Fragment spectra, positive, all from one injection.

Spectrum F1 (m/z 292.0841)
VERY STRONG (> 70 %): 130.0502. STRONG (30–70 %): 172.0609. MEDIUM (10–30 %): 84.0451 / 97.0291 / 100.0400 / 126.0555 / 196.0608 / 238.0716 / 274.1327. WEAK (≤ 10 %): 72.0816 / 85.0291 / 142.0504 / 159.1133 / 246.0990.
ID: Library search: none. Formula candidates: C11H18NO6S+, score 0.46. Small ions: 142.0504 C6H8NO3+, 130.0502 C5H8NO3+, 126.0555 C6H8NO2+, 100.0400 C4H6NO2+, 97.0291 C5H5O2+, 85.0291 C4H5O2+, 84.0451 C4H6NO+, 72.0816 C4H10N+. Eluted at 2.5 min.

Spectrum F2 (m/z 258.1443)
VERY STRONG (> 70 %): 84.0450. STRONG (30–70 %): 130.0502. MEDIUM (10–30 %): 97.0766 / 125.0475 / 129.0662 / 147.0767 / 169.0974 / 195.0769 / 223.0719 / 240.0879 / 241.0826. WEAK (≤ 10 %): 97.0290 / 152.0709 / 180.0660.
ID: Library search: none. No formula scored well. Small ions: 152.0709 C8H10NO2+, 147.0767 C5H11N2O3+, 130.0502 C5H8NO3+, 129.0662 C5H9N2O2+, 97.0766 C5H9N2+, 97.0290 C5H5O2+, 84.0450 C4H6NO+. Eluted at 2.5 min.

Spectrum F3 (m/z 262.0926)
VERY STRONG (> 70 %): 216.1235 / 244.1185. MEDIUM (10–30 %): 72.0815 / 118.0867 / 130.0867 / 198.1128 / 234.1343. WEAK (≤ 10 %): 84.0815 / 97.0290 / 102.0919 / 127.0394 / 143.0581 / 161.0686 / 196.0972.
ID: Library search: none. No formula scored well. Small ions: 130.0867 C6H12NO2+, 127.0394 C6H7O3+, 118.0867 C5H12NO2+, 97.0290 C5H5O2+, 84.0815 C5H10N+, 72.0815 C4H10N+. Eluted at 2.5 min.

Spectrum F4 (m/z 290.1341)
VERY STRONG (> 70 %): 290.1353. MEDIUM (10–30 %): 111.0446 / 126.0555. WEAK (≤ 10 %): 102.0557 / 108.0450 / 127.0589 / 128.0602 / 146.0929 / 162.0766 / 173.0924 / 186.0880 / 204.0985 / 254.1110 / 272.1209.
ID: Best ion formula, uncertain: C11H20N3O6+. This ion alone may not settle the call. Estimated probability 0.75. Eluted at 2.5 min.
Peak formulas, by exact mass: 102.0557 C4H8NO2+; 108.0450 C6H6NO+; 111.0446 C6H7O2+; 126.0555 C6H8NO2+; 146.0929 C5H12N3O2+; 162.0766 C6H12NO4+; 173.0924 C7H13N2O3+; 186.0880 C7H12N3O3+; 204.0985 C7H14N3O4+; 290.1353 precursor

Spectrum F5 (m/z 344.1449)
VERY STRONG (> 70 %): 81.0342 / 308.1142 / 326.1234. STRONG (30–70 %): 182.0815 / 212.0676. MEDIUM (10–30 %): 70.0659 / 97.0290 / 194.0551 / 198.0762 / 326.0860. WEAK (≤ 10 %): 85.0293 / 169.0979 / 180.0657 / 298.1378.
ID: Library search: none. No formula scored well. Small ions: 169.0979 C8H13N2O2+, 97.0290 C5H5O2+, 85.0293 C4H5O2+, 81.0342 C5H5O+, 70.0659 C4H8N+. Eluted at 2.5 min.

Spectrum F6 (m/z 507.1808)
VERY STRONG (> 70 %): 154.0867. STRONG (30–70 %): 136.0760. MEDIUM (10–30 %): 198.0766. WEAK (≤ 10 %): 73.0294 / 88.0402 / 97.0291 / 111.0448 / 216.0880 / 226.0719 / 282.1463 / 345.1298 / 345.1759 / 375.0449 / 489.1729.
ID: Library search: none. No formula scored well. Small ions: 154.0867 C8H12NO2+, 136.0760 C8H10NO+, 111.0448 C6H7O2+, 97.0291 C5H5O2+, 88.0402 C3H6NO2+. Eluted at 2.5 min.

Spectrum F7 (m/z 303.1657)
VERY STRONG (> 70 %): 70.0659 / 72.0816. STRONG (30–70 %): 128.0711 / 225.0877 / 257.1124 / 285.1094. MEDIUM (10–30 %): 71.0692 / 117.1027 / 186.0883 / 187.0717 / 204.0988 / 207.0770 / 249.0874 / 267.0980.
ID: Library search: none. Formula candidates: C12H23N4O5+, score 0.19. Small ions: 128.0711 C6H10NO2+, 117.1027 C5H13N2O+, 72.0816 C4H10N+, 70.0659 C4H8N+. Eluted at 2.5 min.

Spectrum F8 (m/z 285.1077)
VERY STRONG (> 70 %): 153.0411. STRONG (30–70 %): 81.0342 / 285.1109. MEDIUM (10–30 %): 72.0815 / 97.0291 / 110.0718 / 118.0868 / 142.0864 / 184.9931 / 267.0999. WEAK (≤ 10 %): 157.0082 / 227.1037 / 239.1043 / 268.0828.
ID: Best ion formula, uncertain: C12H17N2O6+. Eluted at 2.5 min.

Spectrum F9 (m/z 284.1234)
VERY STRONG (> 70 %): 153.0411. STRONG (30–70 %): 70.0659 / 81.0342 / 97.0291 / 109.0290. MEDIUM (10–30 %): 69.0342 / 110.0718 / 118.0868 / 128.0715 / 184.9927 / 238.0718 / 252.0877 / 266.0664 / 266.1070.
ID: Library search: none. No formula scored well. Small ions: 128.0715 C6H10NO2+, 118.0868 C5H12NO2+, 110.0718 C5H8N3+, 109.0290 C6H5O2+, 97.0291 C5H5O2+, 81.0342 C5H5O+, 70.0659 C4H8N+, 69.0342 C4H5O+. Eluted at 2.5 min.

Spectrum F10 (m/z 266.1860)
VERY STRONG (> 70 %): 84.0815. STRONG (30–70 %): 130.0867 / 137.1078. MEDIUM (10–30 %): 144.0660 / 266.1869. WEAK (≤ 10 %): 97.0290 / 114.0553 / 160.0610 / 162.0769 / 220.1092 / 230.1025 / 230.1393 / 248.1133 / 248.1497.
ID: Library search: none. Formula candidates: C14H24N3O2+, score 0.33. Small ions: 137.1078 C8H13N2+, 130.0867 C6H12NO2+, 97.0290 C5H5O2+, 84.0815 C5H10N+. Eluted at 2.5 min.

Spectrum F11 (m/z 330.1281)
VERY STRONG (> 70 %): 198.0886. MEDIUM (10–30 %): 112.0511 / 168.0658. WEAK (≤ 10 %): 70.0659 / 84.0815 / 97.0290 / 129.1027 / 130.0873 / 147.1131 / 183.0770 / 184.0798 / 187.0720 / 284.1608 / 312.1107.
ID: Ion C13H20N3O7+, likely [M+H]+ of C13H19N3O7; structure open. Estimated probability 0.83. Eluted at 2.5 min.
Peak formulas, by exact mass: 70.0659 C4H8N+; 84.0815 C5H10N+; 97.0290 C5H5O2+; 112.0511 C4H6N3O+; 129.1027 C6H13N2O+; 130.0873 C6H12NO2+; 147.1131 C6H15N2O2+; 168.0658 C8H10NO3+; 183.0770 C8H11N2O3+; 187.0720 C7H11N2O4+; 198.0886 C8H12N3O3+

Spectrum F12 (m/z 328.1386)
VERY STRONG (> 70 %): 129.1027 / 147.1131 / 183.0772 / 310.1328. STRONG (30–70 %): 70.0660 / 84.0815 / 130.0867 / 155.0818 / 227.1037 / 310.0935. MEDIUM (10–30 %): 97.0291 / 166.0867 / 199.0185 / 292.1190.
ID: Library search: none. No formula scored well. Losses from the precursor: 2 H2O to 292.1190, C6H10O5 to 166.0867. Small ions: 147.1131 C6H15N2O2+, 130.0867 C6H12NO2+, 129.1027 C6H13N2O+, 97.0291 C5H5O2+, 84.0815 C5H10N+, 70.0660 C4H8N+. Eluted at 2.5 min.

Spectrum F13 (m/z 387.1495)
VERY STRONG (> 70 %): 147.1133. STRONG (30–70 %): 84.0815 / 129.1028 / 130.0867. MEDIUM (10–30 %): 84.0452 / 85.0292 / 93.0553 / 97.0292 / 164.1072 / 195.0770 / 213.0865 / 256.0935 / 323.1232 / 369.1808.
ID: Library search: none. No formula scored well. Small ions: 147.1133 C6H15N2O2+, 130.0867 C6H12NO2+, 129.1028 C6H13N2O+, 97.0292 C5H5O2+, 93.0553 C3H9O3+, 85.0292 C4H5O2+, 84.0815 C5H10N+, 84.0452 C4H6NO+. Eluted at 2.5 min.

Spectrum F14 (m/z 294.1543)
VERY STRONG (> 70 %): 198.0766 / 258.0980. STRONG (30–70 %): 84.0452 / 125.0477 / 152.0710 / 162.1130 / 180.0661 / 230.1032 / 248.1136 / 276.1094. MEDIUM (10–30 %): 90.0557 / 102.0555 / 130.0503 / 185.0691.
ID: Ion C12H24NO7+, likely [M+H]+ of C12H23NO7; structure open. Estimated probability 0.84. Eluted at 2.5 min.
Peak formulas, by exact mass: 84.0452 C4H6NO+; 90.0557 C3H8NO2+; 102.0555 C4H8NO2+; 125.0477 C6H7NO2+•; 130.0503 C5H8NO3+; 152.0710 C8H10NO2+; 162.1130 C7H16NO3+; 180.0661 C9H10NO3+; 198.0766 C9H12NO4+; 230.1032 C10H16NO5+; 248.1136 C10H18NO6+

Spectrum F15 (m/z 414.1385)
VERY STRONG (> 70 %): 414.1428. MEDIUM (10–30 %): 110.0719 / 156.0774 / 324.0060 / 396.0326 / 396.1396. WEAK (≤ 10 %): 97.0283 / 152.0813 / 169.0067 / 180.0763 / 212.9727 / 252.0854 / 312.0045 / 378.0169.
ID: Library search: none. No formula scored well. Small ions: 156.0774 C6H10N3O2+, 110.0719 C5H8N3+. Eluted at 2.5 min.

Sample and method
Source given for the study: cereal vinegar sediment (food)
Mass spectrometer: Q Exactive HF-X
Study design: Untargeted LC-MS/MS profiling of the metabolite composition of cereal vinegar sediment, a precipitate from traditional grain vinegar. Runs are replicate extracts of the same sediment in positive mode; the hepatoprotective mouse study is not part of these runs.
Extract: 80% methanol
Method: positive mode, HSS T3, Q Exactive HF-X
Material: cereal vinegar sediment
Title: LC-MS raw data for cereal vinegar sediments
Tags: cereal vinegar sediment, LC-MS
